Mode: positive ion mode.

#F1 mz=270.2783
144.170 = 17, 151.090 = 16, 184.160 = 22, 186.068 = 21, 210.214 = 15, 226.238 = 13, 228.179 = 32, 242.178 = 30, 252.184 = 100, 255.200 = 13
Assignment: Best ion formula, uncertain: C17H36NO+. Much of the strong signal is not assigned to this ion. Elutes at 670 s.

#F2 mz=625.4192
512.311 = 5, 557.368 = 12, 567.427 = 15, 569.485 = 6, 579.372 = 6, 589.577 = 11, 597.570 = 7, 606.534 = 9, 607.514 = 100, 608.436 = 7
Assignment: Best ion formula, uncertain: C37H57N2O6+. This scan alone may not settle the call. Much of the strong signal is not assigned to this ion. Elutes at 671 s.

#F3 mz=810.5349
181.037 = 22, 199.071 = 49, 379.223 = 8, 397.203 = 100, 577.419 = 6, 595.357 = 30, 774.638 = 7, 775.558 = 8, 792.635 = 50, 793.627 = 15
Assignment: Composition C44H76NO12+; not identified further. This scan alone may not settle the call. Elutes at 671 s.

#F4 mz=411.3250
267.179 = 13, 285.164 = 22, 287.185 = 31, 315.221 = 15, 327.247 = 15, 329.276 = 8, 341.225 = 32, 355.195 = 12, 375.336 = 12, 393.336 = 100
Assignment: Best ion formula, uncertain: C28H43O2+. This scan alone may not settle the call. Much of the strong signal is not assigned to this ion. Elutes at 671 s.

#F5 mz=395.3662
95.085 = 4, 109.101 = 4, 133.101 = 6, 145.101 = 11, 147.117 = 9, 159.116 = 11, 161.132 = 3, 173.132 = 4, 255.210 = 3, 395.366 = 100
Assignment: Assigned ions: 173.132 C13H17+, 159.116 C12H15+, 147.117 C11H15+, 145.101 C11H13+, 133.101 C10H13+, 109.101 C8H13+. Best ion formula, uncertain: C29H47+. Likely class: Steroids and steroid derivatives. Elutes at 673 s.
Possible structures (probability): Ikshusterol, CCC(CCC(C)C1CCC2C3C(O)C=C4CC(O)CCC4(C)C3CCC12C)C(C)C as [M+H-2H2O]+ 19% | Stigmast-4-ene-3,6-diol, CCC(CCC(C)C1CCC2C3CC(O)C4=CC(O)CCC4(C)C3CCC12C)C(C)C as [M+H-2H2O]+ 4% | CCC(CCC(C)C1CCC2C3C=CC4=CC=CCC4(C)C3CCC12C)C(C)C as [M+H]+ 4% | something else 73%

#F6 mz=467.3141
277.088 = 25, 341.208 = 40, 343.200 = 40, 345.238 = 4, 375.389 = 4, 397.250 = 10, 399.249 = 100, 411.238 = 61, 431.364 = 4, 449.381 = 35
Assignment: Best ion formula, uncertain: C30H43O4+. This scan alone may not settle the call. Much of the strong signal is not assigned to this ion. Elutes at 675 s.

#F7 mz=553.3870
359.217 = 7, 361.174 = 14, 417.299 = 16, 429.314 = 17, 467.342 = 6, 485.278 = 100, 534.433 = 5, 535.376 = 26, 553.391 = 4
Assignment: Neutral losses: H2O to 535.376. Composition C35H53O5+; not identified further. This scan alone may not settle the call. Much of the strong signal is not assigned to this ion. Elutes at 675 s.

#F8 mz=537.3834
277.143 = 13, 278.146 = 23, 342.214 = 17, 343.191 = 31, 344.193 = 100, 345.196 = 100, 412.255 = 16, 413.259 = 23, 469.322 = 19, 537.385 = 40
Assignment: Neutral losses: C5H8 to 469.322. Best ion formula, uncertain: C35H51O4+. What was isolated is the M+2 isotope of that ion. Elutes at 677 s.

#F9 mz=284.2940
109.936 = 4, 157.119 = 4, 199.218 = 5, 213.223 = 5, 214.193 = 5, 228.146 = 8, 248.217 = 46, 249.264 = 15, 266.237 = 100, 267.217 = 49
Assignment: Best ion formula, uncertain: C18H38NO+. Much of the strong signal is not assigned to this ion. Elutes at 677 s.

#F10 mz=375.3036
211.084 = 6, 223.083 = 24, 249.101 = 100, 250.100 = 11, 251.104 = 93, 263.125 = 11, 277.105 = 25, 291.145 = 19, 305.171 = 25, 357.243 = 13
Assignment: Composition C28H39+; not identified further. This scan alone may not settle the call. Much of the strong signal is not assigned to this ion. Elutes at 677 s.

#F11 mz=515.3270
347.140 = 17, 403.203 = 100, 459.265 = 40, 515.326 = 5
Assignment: Neutral losses: C4H8 to 459.265. C31H48O4P+; most likely C31H47O4P as [M+H]+. No structure assigned. Elutes at 679 s.

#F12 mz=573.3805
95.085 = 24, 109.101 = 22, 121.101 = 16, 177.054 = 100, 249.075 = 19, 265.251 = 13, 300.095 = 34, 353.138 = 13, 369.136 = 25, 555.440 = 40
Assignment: Fragments with one fitting formula: 121.101 C9H13+, 109.101 C8H13+, 95.085 C7H11+. No formula scored well. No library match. Elutes at 681 s.

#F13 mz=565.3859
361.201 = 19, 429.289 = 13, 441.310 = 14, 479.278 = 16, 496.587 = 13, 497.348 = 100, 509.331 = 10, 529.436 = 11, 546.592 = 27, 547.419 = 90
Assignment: Best ion formula, uncertain: C36H53O5+. This scan alone may not settle the call. Much of the strong signal is not assigned to this ion. Elutes at 681 s.

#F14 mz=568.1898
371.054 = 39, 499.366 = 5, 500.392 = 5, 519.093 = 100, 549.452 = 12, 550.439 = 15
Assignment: Likely siloxane background ion. This scan alone may not settle the call. Elutes at 682 s.

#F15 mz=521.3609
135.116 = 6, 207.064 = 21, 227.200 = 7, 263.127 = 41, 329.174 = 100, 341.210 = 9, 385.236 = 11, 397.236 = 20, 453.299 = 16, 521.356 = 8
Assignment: Neutral losses: C5H8 to 453.299. Formula candidates: C34H49O4+, score 0.76. Under C34H49O4+: fragments: 329.174 C20H25O4+, 263.127 C15H19O4+, 207.064 C11H11O4+. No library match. Elutes at 683 s.

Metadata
Source given for the study: soil microbial community
Acquired on: LTQ Orbitrap Velos Pro
Preparation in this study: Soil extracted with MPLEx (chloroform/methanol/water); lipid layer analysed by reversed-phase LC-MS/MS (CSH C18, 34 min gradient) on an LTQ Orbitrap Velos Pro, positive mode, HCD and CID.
Sample: treatment: rewetting with water to 19% gravimetric water; time: 20 min after wet-up; material: arid grassland soil; method: LC-MS/MS positive mode, reversed-phase lipidomics
Title: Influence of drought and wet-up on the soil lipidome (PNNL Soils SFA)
